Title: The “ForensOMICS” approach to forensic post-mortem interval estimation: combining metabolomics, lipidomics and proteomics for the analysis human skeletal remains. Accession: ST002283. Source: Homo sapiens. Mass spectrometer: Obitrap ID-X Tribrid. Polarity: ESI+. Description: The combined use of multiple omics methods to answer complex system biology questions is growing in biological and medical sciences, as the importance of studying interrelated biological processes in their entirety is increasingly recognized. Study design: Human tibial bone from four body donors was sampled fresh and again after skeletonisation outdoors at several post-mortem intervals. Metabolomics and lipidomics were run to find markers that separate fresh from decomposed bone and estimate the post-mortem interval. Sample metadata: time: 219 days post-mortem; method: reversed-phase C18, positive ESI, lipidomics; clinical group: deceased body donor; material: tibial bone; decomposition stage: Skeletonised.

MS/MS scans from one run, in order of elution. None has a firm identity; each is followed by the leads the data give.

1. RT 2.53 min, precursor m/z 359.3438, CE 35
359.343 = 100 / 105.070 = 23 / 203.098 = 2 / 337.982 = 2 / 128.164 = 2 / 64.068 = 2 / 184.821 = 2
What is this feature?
Tentative composition C24H43N2+. A better scan would help confirm this.
Assigned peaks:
- 359.343 = C24H43N2+ precursor
- 105.070 = C8H9+
Ranked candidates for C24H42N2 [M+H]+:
- 1-[(4-methylphenyl)methyl]-4-(10-methylundecyl)piperazine, Cc1ccc(CN2CCN(CCCCCCCCCC(C)C)CC2)cc1 (18%)
- Feclemine, CCN(CC)CC(CN(CC)CC)C(c1ccccc1)C1CCCCC1 (3%)
- something else (79%)

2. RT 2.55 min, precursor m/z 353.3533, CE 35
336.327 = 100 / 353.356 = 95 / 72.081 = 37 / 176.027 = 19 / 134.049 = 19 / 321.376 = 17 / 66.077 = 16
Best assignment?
Tentative formulas, best first: C22H45N2O+ (score 0.87, explains 49%). If right, neutral C22H44N2O, [M+H]+. If C22H45N2O+: assigned ions: 336.327 C22H42NO+, 72.081 C4H10N+. Neutral losses: NH3 to 336.327.

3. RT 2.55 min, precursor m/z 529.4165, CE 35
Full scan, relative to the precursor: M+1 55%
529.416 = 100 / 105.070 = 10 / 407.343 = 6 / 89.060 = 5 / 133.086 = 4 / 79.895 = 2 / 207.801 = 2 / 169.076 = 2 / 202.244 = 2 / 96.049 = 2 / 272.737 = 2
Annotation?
By mass alone: 105.070 C8H9+, 89.060 C4H9O2+.

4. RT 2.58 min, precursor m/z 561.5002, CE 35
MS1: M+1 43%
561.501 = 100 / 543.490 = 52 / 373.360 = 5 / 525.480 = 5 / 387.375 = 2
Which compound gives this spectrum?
Tentative composition C35H65N2O3+.
Assigned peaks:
- 561.501 = C35H65N2O3+ precursor
- 543.490 = C35H63N2O2+ (loss of H2O)
- 525.480 = C35H61N2O+ (loss of 2 H2O)
Ranked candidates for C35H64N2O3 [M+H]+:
- CCCCCCCCCCCCC(O)C1CCC(C(O)CCCCCCCCCCCCCc2ncccn2)O1 (in silico) (10%)
- CCCCCCCCCCCCCC(O)C1CCC(C(O)CCCCCCCCCCCCc2ncccn2)O1 (in silico) (3%)
- something else (87%)

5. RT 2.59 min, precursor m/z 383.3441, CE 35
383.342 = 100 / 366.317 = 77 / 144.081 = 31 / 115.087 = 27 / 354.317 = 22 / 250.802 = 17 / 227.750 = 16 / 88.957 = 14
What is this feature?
C26H43N2+; most likely C26H42N2 as [M+H]+. No structure assigned.
Assigned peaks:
- 383.342 = C26H43N2+ precursor
- 366.317 = C26H40N+ (loss of NH3)
- 354.317 = C25H40N+ (loss of CH3N)
- 144.081 = C10H10N+
Ranked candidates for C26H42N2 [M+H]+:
- 1-pentadecyl-2,3,4,9-tetrahydro-1H-pyrido[3,4-b]indole, CCCCCCCCCCCCCCCC1NCCc2c1[nH]c1ccccc21 (50%)
- something else (50%)

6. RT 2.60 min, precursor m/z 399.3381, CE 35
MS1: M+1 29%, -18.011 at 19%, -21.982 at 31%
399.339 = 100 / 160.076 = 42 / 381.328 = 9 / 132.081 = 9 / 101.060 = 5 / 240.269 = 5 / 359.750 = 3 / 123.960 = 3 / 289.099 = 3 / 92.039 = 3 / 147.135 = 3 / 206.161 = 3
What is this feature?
Neutral losses: H2O to 381.328. By mass alone: 132.081 C9H10N+, 101.060 C5H9O2+.

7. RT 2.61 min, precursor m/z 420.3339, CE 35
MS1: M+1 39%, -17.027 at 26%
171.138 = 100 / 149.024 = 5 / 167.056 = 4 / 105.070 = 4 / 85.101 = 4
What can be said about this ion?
Tentatively Triethylene glycol bis(2-ethylhexanoate), CCCCC(CC)C(=O)OCCOCCOCCOC(=O)C(CC)CCCC (C22H42O6, [M+NH4]+).
Assigned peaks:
- 171.138 = C10H19O2+
Ranked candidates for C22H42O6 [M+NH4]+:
- Triethylene glycol bis(2-ethylhexanoate), CCCCC(CC)C(=O)OCCOCCOCCOC(=O)C(CC)CCCC (59%)
- something else (41%)

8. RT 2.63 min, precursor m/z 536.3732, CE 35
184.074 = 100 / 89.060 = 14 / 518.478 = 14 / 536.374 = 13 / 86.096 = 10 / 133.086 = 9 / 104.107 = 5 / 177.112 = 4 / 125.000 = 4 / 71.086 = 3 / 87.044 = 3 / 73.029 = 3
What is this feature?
C27H55NO7P+; most likely C27H54NO7P as [M+H]+. No structure assigned. The spectrum may be mixed.
Assigned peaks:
- 536.374 = C27H55NO7P+ precursor
- 184.074 = C5H15NO4P+
- 104.107 = C5H14NO+
- 86.096 = C5H12N+

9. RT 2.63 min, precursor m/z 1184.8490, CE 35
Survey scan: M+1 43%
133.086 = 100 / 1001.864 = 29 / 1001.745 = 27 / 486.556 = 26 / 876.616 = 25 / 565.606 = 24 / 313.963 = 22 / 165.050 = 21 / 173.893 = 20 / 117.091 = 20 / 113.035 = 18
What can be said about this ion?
By mass alone: 117.091 C6H13O2+, 113.035 C4H5N2O2+.

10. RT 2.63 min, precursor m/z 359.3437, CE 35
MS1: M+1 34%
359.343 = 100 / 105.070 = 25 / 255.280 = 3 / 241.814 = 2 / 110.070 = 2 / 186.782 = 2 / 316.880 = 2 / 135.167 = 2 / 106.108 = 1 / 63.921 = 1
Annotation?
Tentative composition C24H43N2+. A better scan would help confirm this.
Assigned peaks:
- 359.343 = C24H43N2+ precursor
- 255.280 = C16H35N2+
- 105.070 = C8H9+
Ranked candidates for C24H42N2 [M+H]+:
- 1-[(4-methylphenyl)methyl]-4-(10-methylundecyl)piperazine, Cc1ccc(CN2CCN(CCCCCCCCCC(C)C)CC2)cc1 (18%)
- Feclemine, CCN(CC)CC(CN(CC)CC)C(c1ccccc1)C1CCCCC1 (3%)
- something else (79%)

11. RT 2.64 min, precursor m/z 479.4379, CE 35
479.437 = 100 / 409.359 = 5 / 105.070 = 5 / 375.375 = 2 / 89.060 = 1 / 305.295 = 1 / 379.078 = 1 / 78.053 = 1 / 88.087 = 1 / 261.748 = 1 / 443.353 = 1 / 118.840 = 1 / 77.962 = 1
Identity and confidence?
Tentative formulas, best first: C33H55N2+ (score 0.54, explains 51%). If C33H55N2+: fragments: 409.359 C28H45N2+, 375.375 C25H47N2+, 305.295 C20H37N2+, 105.070 C8H9+.

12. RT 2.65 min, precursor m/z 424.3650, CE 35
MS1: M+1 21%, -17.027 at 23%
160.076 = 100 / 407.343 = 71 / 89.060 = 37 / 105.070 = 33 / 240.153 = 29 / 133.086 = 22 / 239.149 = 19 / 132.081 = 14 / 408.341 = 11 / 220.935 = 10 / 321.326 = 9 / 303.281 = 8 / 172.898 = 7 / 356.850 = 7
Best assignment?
Ion formula C22H50NO6+; adduct and structure open. A better scan would help confirm this.

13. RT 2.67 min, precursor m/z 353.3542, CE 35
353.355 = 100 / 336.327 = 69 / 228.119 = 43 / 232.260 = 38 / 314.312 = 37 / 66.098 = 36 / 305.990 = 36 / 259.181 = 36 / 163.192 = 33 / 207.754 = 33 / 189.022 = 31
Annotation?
Ion formula C22H45N2O+; adduct and structure open. A better scan would help confirm this. Much of the strong signal is not assigned to this ion.

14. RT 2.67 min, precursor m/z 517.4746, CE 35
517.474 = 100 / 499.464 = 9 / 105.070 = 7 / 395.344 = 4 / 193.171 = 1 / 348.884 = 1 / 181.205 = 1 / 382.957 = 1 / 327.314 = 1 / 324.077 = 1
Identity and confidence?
Tentative formulas, best first: C33H61N2O2+ (score 0.80, explains 50%); C31H66O3P+ (score 0.15, explains 43%). If right, neutral C33H60N2O2, [M+H]+. If C33H61N2O2+: assigned ions: 499.464 C33H59N2O+, 193.171 C12H21N2+, 105.070 C8H9+. Neutral losses: H2O to 499.464.

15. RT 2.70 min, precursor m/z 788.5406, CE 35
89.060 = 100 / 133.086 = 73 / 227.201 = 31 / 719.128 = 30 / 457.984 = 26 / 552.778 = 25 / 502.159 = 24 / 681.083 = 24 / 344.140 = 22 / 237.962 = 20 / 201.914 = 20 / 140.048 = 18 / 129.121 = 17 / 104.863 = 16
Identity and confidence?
Ion formula C38H78NO15+; adduct and structure open. A better scan would help confirm this.

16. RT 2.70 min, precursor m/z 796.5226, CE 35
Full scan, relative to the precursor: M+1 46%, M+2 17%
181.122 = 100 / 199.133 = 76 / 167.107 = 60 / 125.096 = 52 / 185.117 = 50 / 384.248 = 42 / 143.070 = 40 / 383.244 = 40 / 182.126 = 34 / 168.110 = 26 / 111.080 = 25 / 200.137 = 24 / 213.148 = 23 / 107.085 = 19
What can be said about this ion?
[M+NH4]+ of C43H70O12; probably Trinactin, CCC1CC2CCC(O2)C(C)C(=O)OC(CC)CC2CCC(O2)C(C)C(=O)OC(CC)CC2CCC(O2)C(C)C(=O)OC(C)CC2CCC(O2)C(C)C(=O)O1 or a near isomer.
Assigned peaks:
- 383.244 = C21H35O6+
- 213.148 = C12H21O3+
- 199.133 = C11H19O3+
- 185.117 = C10H17O3+
- 181.122 = C11H17O2+
- 167.107 = C10H15O2+
- 143.070 = C7H11O3+
- 125.096 = C8H13O+
- 111.080 = C7H11O+
- 107.085 = C8H11+
Ranked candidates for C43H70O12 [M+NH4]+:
- Trinactin, CCC1CC2CCC(O2)C(C)C(=O)OC(CC)CC2CCC(O2)C(C)C(=O)OC(CC)CC2CCC(O2)C(C)C(=O)OC(C)CC2CCC(O2)C(C)C(=O)O1 (35%)
- CCC1CC2CCC(O2)C(C)C(=O)OC(C)CC2CCC(O2)C(C)C(=O)OC(C(C)C)CC2CCC(O2)C(C)C(=O)OC(C)CC2CCC(O2)C(C)C(=O)O1 (23%)
- something else (42%)

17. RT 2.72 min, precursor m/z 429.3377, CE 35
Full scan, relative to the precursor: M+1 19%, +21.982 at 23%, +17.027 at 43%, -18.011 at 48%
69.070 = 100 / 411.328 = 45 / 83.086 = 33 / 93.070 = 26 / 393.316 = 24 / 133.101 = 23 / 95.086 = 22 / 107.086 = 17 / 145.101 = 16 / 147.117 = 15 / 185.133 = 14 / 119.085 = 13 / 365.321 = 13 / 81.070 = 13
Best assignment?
C28H45O3+; most likely C28H44O3 as [M+H]+. No structure assigned.
Assigned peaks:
- 393.316 = C28H41O+ (loss of 2 H2O)
- 365.321 = C27H41+ (loss of CH2O2 + H2O)
- 185.133 = C14H17+
- 147.117 = C11H15+
- 145.101 = C11H13+
- 119.085 = C9H11+
- 107.086 = C8H11+
- 95.086 = C7H11+
- 93.070 = C7H9+
- 83.086 = C6H11+
- 81.070 = C6H9+
- 69.070 = C5H9+
Ranked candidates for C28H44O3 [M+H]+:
- Ergosterol peroxide, CC(C)C(C)C=CC(C)C1CCC2C1(C)CCC1C23C=CC2(CC(O)CCC12C)OO3 (10%)
- 3beta,5alpha-dihydroxyergosta-7,22-dien-6-one, CC(C)C(C)C=CC(C)C1CCC2C3=CC(=O)C4(O)CC(O)CCC4(C)C3CCC21C (6%)
- Tylopiol B, CC(C)C(C)C=CC(C)C1CCC2C3=CCC4CC(O)CCC4(C)C(CC(=O)C21C)O3 (4%)
- something else (80%)

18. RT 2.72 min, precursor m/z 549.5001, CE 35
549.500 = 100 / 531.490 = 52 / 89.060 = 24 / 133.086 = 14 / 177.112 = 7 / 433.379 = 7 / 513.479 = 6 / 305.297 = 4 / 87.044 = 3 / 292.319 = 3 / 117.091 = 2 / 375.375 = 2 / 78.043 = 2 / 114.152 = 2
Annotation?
Tentative composition C34H65N2O3+. The spectrum may be mixed.
Assigned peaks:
- 549.500 = C34H65N2O3+ precursor
- 531.490 = C34H63N2O2+ (loss of H2O)
- 513.479 = C34H61N2O+ (loss of 2 H2O)
- 433.379 = C27H49N2O2+
- 117.091 = C6H13O2+
- 87.044 = C4H7O2+
Ranked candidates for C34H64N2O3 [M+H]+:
- CCCCCCCCCCCCC(O)C1CCC(C(O)CCCCCCCCCCCCc2ccnn2C)O1 (40%)
- something else (60%)

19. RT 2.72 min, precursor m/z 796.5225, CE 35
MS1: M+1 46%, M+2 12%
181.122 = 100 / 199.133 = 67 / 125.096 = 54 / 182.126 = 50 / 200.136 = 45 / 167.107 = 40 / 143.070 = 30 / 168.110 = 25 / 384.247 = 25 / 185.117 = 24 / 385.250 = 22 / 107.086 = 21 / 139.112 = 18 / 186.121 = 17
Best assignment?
[M+NH4]+ of C43H70O12; probably Trinactin, CCC1CC2CCC(O2)C(C)C(=O)OC(CC)CC2CCC(O2)C(C)C(=O)OC(CC)CC2CCC(O2)C(C)C(=O)OC(C)CC2CCC(O2)C(C)C(=O)O1 or a near isomer.
Assigned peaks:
- 199.133 = C11H19O3+
- 185.117 = C10H17O3+
- 181.122 = C11H17O2+
- 167.107 = C10H15O2+
- 143.070 = C7H11O3+
- 139.112 = C9H15O+
- 125.096 = C8H13O+
- 107.086 = C8H11+
Ranked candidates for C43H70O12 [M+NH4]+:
- Trinactin, CCC1CC2CCC(O2)C(C)C(=O)OC(CC)CC2CCC(O2)C(C)C(=O)OC(CC)CC2CCC(O2)C(C)C(=O)OC(C)CC2CCC(O2)C(C)C(=O)O1 (35%)
- CCC1CC2CCC(O2)C(C)C(=O)OC(C)CC2CCC(O2)C(C)C(=O)OC(C(C)C)CC2CCC(O2)C(C)C(=O)OC(C)CC2CCC(O2)C(C)C(=O)O1 (23%)
- something else (42%)

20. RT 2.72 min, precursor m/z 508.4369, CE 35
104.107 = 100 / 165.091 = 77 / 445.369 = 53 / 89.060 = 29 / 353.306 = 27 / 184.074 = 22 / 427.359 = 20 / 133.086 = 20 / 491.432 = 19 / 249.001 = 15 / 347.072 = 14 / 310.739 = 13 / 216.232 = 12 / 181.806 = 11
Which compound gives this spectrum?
Tentative composition C31H58NO4+.
Assigned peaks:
- 445.369 = C29H49O3+ (loss of C2H9NO)
- 353.306 = C22H41O3+
- 216.232 = C13H30NO+
- 184.074 = C9H12O4+•
- 165.091 = C10H13O2+

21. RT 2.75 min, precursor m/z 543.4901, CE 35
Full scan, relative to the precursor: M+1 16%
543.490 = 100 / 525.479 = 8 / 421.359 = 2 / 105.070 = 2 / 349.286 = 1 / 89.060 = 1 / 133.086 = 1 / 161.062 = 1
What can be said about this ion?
Tentative composition C35H63N2O2+. A better scan would help confirm this.
Assigned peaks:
- 543.490 = C35H63N2O2+ precursor
- 525.479 = C35H61N2O+ (loss of H2O)
- 349.286 = C21H37N2O2+
- 105.070 = C8H9+

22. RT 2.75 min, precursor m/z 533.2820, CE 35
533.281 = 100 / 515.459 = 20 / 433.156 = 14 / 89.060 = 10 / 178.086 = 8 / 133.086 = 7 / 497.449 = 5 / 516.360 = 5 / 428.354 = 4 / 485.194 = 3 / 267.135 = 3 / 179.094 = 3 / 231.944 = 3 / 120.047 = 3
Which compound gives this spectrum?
Tentative composition C35H37N2O3+. A better scan would help confirm this. The spectrum may be mixed.

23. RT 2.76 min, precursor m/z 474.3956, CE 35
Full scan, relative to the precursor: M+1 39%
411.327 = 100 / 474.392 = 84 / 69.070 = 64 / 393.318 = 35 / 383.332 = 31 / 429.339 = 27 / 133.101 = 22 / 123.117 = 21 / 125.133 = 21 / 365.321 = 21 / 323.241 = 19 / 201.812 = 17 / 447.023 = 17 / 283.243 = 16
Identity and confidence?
Neutral losses: C3H9NO2 to 383.332. By mass alone: 125.133 C9H17+, 123.117 C9H15+, 69.070 C5H9+.

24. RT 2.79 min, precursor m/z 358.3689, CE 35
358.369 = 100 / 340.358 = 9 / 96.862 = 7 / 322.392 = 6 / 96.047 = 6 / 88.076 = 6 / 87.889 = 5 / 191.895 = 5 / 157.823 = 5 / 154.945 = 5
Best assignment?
C22H48NO2+; most likely C22H47NO2 as [M+H]+. No structure assigned.

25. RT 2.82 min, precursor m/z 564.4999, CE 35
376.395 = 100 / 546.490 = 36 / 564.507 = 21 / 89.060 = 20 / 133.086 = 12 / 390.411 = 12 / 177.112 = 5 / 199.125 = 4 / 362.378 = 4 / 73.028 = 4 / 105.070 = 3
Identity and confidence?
Tentative composition C35H66NO4+. The spectrum may be mixed.
Assigned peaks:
- 546.490 = C35H64NO3+ (loss of H2O)
- 390.411 = C27H52N+
- 376.395 = C26H50N+

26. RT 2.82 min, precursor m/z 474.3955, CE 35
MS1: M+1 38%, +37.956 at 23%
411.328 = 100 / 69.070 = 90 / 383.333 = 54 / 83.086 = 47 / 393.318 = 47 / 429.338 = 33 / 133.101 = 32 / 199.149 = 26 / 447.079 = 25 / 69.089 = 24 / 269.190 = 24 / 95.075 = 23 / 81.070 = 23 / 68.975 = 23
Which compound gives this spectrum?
Tentative composition C30H52NO3+.
Assigned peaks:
- 429.338 = C28H45O3+ (loss of C2H7N)
- 411.328 = C28H43O2+ (loss of C2H9NO)
- 199.149 = C15H19+
- 83.086 = C6H11+
- 81.070 = C6H9+
- 69.070 = C5H9+

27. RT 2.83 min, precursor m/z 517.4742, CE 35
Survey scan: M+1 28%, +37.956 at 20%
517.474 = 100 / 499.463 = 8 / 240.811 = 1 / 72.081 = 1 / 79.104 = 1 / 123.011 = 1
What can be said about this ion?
Tentative formulas, best first: C33H61N2O2+ (score 0.93, explains 58%). If right, neutral C33H60N2O2, [M+H]+. If C33H61N2O2+: main product ions: 499.463 C33H59N2O+, 72.081 C4H10N+. Neutral losses: H2O to 499.463.

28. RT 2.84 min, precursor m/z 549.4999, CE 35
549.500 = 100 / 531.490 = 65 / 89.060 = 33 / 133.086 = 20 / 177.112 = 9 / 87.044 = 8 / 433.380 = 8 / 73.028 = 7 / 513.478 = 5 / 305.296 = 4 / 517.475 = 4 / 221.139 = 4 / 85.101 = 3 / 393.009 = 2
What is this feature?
Tentative composition C34H65N2O3+. The spectrum may be mixed.
Assigned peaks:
- 549.500 = C34H65N2O3+ precursor
- 531.490 = C34H63N2O2+ (loss of H2O)
- 517.475 = C33H61N2O2+ (loss of CH4O)
- 513.478 = C34H61N2O+ (loss of 2 H2O)
- 433.380 = C27H49N2O2+
- 305.296 = C20H37N2+
- 87.044 = C4H7O2+
- 85.101 = C6H13+
- 73.028 = C3H5O2+
Ranked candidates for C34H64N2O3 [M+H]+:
- CCCCCCCCCCCCC(O)C1CCC(C(O)CCCCCCCCCCCCc2ccnn2C)O1 (40%)
- something else (60%)

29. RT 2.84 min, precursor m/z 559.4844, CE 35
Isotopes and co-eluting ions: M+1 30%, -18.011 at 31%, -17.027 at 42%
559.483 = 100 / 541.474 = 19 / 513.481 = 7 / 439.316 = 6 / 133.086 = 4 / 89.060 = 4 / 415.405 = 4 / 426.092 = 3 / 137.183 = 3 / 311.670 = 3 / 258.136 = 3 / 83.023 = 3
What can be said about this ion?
Neutral losses: H2O to 541.474. By mass alone: 89.060 C4H9O2+.
